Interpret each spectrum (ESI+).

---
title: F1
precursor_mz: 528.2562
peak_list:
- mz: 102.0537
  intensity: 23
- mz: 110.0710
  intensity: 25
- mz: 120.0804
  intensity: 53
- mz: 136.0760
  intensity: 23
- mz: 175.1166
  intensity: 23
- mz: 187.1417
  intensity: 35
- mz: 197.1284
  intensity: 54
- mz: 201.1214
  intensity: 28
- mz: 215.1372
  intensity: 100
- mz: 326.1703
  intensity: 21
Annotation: Small ions: 102.0537 C4H8NO2+. No formula scored well. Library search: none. Retention time: 253 s.

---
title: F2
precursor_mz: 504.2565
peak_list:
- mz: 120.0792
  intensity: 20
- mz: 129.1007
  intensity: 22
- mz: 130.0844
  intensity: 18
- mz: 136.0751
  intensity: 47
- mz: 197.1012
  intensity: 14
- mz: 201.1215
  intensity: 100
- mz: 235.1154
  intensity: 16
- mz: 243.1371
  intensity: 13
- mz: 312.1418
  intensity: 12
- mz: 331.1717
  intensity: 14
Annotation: Small ions: 136.0751 C8H10NO+. No formula scored well. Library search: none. Retention time: 275 s.

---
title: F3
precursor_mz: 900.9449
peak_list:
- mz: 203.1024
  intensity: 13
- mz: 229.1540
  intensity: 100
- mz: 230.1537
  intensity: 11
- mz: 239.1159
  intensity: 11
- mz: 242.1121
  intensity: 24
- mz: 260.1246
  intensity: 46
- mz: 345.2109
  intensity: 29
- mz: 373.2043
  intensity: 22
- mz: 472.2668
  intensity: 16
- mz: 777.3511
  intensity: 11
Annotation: No formula scored well. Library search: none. Retention time: 265 s.

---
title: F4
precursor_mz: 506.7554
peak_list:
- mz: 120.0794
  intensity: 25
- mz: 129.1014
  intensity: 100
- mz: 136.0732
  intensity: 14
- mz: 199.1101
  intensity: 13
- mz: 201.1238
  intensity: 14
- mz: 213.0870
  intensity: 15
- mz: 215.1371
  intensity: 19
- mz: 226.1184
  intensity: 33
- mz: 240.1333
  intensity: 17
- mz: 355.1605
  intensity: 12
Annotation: No formula scored well. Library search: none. Retention time: 249 s.

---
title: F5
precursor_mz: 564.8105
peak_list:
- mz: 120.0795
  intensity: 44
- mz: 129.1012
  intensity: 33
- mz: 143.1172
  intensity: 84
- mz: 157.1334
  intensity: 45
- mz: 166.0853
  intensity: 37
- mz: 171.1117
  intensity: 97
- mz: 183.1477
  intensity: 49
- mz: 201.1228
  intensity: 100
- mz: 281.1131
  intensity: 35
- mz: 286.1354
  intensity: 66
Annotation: Small ions: 157.1334 C8H17N2O+, 143.1172 C7H15N2O+. No formula scored well. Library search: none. Retention time: 269 s.

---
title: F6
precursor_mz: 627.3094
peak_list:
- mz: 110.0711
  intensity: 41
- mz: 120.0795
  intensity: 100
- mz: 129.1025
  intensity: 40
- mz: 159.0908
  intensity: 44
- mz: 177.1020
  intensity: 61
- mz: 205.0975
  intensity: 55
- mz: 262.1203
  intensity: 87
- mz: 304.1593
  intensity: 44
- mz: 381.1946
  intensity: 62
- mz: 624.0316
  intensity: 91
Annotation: Small ions: 159.0908 C10H11N2+. No formula scored well. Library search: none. Retention time: 271 s.

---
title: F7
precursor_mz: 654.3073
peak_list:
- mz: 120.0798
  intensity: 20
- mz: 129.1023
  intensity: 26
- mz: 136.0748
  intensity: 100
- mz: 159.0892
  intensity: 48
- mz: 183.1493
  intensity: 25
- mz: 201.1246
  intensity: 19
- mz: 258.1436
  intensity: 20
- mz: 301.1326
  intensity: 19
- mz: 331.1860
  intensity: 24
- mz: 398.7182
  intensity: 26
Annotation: No formula scored well. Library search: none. Retention time: 263 s.

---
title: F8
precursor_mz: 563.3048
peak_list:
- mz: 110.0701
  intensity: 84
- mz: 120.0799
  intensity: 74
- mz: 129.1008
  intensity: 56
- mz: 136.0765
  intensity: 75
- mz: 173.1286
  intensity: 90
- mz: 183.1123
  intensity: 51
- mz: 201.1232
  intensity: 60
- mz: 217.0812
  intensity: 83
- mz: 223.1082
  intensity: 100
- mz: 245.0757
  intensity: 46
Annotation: Small ions: 110.0701 C5H8N3+. No formula scored well. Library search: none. Retention time: 285 s.

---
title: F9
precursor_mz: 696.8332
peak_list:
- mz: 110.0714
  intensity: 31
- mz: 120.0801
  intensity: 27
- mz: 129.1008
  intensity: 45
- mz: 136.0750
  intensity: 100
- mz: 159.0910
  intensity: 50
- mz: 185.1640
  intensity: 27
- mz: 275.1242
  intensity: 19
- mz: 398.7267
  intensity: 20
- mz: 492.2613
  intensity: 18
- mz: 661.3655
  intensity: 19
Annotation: Small ions: 159.0910 C10H11N2+, 136.0750 C8H10NO+. No formula scored well. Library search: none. Retention time: 334 s.

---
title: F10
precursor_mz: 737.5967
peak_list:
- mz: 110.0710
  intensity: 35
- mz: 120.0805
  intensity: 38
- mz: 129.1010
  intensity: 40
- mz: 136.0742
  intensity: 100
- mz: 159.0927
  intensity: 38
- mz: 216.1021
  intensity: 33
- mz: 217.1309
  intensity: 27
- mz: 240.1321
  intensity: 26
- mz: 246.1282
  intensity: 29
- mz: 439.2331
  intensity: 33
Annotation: No formula scored well. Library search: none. Retention time: 336 s.

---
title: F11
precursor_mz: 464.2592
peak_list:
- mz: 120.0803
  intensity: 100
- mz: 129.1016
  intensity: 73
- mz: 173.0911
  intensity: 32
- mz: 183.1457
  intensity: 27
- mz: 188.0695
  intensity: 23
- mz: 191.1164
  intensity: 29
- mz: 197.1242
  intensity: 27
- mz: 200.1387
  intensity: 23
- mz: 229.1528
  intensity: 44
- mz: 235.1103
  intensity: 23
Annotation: Small ions: 173.0911 C7H13N2O3+. No formula scored well. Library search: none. Retention time: 264 s.

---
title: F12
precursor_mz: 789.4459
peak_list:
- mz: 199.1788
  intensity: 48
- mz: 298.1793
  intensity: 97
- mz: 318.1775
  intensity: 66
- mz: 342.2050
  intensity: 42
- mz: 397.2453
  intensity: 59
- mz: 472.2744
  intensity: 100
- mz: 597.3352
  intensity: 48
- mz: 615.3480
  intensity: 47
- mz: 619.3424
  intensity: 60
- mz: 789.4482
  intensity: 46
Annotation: C38H61N8O10+; most likely C38H60N8O10 as [M+H]+. No structure assigned. Class: Polypeptides. This scan alone may not settle the call. Retention time: 286 s.
Fragment ions: m/z 789.4482 precursor; m/z 472.2744 C21H38N5O7+; m/z 342.2050 C21H28NO3+; m/z 298.1793 C19H24NO2+; m/z 199.1788 C11H23N2O+

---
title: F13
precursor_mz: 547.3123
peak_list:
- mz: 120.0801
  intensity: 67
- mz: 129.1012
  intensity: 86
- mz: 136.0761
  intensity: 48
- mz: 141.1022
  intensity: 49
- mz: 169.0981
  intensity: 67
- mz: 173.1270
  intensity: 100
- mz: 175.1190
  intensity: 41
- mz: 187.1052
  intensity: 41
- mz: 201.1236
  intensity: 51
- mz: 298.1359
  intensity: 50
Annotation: Small ions: 141.1022 C7H13N2O+. No formula scored well. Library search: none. Retention time: 271 s.

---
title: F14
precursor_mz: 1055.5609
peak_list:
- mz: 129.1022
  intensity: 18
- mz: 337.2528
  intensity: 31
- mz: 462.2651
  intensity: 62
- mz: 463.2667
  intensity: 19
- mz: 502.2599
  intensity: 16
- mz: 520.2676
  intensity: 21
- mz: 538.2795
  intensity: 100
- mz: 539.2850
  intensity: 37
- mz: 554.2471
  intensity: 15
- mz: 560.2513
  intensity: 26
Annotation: No formula scored well. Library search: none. Retention time: 356 s.

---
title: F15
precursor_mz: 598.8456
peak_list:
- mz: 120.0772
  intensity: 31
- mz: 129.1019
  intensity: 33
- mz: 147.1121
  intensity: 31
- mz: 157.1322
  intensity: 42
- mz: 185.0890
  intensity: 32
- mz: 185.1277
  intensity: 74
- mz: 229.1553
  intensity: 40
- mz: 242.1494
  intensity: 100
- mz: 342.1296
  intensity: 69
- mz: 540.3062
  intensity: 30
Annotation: Small ions: 147.1121 C6H15N2O2+. No formula scored well. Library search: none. Retention time: 270 s.

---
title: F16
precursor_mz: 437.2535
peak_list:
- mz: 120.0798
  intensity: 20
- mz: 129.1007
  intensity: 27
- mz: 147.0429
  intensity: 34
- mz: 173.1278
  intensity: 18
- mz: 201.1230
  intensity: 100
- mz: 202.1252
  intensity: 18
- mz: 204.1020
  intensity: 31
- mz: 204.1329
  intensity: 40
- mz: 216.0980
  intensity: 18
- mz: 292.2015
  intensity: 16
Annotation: No formula scored well. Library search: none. Retention time: 236 s.

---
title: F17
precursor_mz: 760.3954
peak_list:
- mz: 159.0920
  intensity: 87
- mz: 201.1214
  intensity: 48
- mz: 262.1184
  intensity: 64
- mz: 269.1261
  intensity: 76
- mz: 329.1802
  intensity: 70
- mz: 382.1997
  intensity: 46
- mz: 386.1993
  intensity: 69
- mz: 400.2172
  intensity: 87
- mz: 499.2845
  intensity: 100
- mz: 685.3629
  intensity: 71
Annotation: Precursor loses C2H5NO2 to 685.3629. No formula scored well. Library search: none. Retention time: 263 s.

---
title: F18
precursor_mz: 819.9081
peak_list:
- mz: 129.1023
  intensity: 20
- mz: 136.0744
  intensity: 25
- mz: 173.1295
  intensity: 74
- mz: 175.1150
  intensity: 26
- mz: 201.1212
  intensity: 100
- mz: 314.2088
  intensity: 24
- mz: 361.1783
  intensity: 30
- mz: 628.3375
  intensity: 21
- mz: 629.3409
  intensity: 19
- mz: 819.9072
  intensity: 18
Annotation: No formula scored well. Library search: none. Retention time: 246 s.

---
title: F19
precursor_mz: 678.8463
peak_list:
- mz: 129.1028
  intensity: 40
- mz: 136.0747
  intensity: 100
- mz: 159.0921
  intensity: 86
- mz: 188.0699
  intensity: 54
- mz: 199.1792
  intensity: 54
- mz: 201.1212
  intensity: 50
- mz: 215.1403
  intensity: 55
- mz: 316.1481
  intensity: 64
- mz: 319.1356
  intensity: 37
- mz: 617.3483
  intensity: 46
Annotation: No formula scored well. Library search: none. Retention time: 289 s.

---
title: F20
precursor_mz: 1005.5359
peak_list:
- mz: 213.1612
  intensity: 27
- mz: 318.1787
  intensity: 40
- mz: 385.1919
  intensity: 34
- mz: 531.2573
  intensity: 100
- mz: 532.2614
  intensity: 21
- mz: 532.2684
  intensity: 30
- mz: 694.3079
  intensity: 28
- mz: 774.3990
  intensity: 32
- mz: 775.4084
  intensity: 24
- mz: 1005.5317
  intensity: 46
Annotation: Best ion formula, uncertain: C50H73N10O12+. Retention time: 290 s.

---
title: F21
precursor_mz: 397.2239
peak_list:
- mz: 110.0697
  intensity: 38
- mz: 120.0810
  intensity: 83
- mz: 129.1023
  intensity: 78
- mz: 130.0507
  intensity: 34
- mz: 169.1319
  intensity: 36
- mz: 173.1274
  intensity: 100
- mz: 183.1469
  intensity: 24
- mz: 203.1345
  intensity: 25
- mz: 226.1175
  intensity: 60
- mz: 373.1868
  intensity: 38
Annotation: No formula scored well. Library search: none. Retention time: 244 s.

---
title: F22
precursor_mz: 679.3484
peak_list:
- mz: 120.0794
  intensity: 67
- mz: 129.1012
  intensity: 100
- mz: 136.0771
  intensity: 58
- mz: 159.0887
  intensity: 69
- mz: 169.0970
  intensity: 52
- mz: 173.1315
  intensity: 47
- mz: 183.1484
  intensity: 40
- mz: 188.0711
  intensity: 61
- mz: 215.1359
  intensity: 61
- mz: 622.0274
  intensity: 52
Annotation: Small ions: 173.1315 C13H17+. No formula scored well. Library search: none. Retention time: 287 s.

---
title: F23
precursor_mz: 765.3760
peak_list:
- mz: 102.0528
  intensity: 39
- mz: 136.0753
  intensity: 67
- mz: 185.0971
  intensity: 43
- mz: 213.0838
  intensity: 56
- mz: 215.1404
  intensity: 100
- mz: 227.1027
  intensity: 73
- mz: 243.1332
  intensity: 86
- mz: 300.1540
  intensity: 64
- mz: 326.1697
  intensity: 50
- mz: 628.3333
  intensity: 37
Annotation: Small ions: 136.0753 C8H10NO+. No formula scored well. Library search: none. Retention time: 293 s.

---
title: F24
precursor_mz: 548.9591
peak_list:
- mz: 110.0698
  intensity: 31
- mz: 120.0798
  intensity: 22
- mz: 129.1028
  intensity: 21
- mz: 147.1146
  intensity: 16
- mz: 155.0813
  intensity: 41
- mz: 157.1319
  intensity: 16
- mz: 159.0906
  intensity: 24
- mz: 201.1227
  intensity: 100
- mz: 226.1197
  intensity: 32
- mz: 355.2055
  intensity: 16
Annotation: Small ions: 159.0906 C10H11N2+, 110.0698 C5H8N3+. No formula scored well. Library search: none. Retention time: 282 s.

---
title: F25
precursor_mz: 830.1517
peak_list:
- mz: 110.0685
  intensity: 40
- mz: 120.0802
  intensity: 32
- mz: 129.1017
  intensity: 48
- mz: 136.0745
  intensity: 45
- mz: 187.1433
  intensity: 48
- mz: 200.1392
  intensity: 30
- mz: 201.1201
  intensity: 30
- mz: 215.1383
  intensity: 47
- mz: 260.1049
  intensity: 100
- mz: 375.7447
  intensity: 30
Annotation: No formula scored well. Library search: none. Retention time: 335 s.

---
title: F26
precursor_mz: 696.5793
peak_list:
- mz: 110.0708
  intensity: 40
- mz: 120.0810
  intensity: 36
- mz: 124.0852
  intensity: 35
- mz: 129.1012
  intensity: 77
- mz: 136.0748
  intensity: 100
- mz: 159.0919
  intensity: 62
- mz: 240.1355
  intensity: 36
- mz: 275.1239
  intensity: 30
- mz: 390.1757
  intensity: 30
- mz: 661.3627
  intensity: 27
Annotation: No formula scored well. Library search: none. Retention time: 333 s.

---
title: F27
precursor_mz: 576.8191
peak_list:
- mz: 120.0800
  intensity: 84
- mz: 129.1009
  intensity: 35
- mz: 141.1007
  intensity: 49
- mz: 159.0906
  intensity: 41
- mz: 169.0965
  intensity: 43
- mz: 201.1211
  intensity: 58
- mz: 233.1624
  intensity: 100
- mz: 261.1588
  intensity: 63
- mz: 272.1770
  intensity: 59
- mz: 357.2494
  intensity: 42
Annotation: Small ions: 159.0906 C10H11N2+. No formula scored well. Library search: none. Retention time: 242 s.

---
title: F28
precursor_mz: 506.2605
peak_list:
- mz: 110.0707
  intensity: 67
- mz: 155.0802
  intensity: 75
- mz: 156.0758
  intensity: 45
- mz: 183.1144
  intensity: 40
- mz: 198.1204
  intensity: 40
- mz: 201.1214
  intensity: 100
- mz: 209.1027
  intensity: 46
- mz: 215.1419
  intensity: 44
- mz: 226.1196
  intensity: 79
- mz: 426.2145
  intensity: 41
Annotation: Small ions: 156.0758 C6H10N3O2+. No formula scored well. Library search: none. Retention time: 298 s.

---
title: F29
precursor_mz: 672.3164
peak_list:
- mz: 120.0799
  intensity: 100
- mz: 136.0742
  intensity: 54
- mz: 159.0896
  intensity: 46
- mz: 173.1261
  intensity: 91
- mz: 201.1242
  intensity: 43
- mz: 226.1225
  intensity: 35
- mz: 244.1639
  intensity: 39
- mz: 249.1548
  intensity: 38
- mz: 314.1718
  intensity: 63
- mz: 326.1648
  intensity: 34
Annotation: Best ion formula, uncertain: C40H42N5O5+. Retention time: 240 s.
Fragment ions: m/z 249.1548 C9H21N4O4+; m/z 244.1639 C11H22N3O3+; m/z 226.1225 C15H16NO+; m/z 201.1242 C12H15N3+•; m/z 136.0742 C8H10NO+

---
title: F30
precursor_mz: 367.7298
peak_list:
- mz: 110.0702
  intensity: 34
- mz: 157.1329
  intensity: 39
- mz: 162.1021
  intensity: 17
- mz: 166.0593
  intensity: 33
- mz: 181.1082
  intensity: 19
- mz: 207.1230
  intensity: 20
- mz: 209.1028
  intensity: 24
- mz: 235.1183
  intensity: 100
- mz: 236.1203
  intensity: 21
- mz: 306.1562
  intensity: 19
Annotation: Small ions: 157.1329 C8H17N2O+, 110.0702 C5H8N3+. No formula scored well. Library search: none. Retention time: 247 s.

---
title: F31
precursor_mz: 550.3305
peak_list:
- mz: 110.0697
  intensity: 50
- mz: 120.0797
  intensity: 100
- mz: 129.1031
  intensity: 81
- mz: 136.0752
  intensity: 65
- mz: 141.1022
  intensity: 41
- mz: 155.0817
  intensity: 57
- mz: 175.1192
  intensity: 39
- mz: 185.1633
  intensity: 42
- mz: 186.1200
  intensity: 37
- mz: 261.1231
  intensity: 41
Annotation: Small ions: 141.1022 C7H13N2O+, 136.0752 C8H10NO+, 110.0697 C5H8N3+. No formula scored well. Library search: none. Retention time: 250 s.

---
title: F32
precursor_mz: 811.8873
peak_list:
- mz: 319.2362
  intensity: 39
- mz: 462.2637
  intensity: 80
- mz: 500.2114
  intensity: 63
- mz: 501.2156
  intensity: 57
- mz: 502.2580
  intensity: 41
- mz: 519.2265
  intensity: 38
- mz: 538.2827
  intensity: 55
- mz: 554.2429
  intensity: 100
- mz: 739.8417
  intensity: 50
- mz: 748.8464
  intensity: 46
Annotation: No formula scored well. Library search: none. Retention time: 354 s.

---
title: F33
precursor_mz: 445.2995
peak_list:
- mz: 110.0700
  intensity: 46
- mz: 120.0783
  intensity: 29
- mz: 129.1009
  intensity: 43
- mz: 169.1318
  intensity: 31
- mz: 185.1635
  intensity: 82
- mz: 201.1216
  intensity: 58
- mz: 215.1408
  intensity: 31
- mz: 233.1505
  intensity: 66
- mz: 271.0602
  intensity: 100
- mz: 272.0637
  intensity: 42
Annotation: C21H41N4O6+; most likely C21H40N4O6 as [M+H]+. No structure assigned. This scan alone may not settle the call. Retention time: 240 s.
Fragment ions: m/z 233.1505 C13H19N3O+•; m/z 201.1216 C9H17N2O3+; m/z 185.1635 C10H21N2O+; m/z 169.1318 C9H17N2O+; m/z 110.0700 C5H8N3+

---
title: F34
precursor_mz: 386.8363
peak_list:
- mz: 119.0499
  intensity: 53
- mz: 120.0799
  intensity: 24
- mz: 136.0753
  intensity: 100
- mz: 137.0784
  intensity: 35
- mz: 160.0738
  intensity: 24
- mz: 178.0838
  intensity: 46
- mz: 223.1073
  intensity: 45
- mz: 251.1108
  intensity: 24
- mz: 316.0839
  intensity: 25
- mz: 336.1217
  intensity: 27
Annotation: Small ions: 136.0753 C8H10NO+. No formula scored well. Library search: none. Retention time: 282 s.

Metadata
Sample origin: Mus musculus
Instrument: maXis
Preparation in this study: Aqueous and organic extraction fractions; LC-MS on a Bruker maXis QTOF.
Extract: aqueous
Study: Mouse dataset
Tags: Mouse
MassIVE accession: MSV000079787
